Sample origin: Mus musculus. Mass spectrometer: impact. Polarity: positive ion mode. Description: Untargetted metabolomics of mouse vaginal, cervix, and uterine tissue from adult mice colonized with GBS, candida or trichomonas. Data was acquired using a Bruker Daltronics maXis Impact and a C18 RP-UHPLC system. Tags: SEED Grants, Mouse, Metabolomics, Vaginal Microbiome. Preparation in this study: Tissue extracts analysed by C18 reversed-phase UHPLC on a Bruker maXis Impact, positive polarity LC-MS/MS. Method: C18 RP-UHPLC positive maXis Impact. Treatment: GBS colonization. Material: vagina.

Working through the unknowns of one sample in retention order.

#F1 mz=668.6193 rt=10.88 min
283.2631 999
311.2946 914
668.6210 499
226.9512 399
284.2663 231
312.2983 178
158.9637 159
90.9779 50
Tentative composition C41H82NO5+.

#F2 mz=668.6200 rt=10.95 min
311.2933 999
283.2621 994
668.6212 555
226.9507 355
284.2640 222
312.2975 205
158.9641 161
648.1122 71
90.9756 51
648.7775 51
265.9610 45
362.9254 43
Tentative composition C41H82NO5+.

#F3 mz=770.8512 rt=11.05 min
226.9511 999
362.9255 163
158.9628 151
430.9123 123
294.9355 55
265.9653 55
Reads as salt cluster ion (C11H7O18F6Na10+). A better scan would help confirm this.

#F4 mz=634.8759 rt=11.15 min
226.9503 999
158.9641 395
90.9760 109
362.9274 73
Likely inorganic or metal-containing ion.

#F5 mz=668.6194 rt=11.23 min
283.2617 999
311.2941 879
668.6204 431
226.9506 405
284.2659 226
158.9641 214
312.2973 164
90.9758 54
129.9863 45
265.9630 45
Tentative composition C41H82NO5+.

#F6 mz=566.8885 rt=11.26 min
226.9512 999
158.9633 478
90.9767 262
Likely inorganic or metal-containing ion.

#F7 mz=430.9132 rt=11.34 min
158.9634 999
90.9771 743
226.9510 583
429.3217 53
Reads as salt cluster ion (C6H6O12Na7+).

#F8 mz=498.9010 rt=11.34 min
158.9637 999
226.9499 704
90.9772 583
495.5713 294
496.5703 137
Reads as salt cluster ion (C7H3O10F6Na6+).

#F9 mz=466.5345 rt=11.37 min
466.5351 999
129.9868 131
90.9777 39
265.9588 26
Tentative composition C32H68N+.

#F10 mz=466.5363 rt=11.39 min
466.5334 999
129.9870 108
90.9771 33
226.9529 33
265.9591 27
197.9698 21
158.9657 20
Likely inorganic or metal-containing ion.

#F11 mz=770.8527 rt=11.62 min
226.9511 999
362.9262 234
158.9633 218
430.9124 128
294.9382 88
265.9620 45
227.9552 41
Reads as salt cluster ion (C11H7O18F6Na10+). A better scan would help confirm this.

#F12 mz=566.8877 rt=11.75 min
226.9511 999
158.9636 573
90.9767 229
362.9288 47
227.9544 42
Likely inorganic or metal-containing ion.

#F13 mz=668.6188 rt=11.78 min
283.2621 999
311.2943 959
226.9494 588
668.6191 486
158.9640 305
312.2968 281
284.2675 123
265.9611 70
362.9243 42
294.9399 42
Tentative composition C41H82NO5+.

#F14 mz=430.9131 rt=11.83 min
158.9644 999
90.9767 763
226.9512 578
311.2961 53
Reads as salt cluster ion (C6H6O12Na7+).

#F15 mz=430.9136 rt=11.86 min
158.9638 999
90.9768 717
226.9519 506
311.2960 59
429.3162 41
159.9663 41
Reads as salt cluster ion (C6H6O12Na7+).

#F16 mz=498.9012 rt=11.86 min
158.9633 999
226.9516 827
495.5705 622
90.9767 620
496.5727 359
Likely inorganic or metal-containing ion.
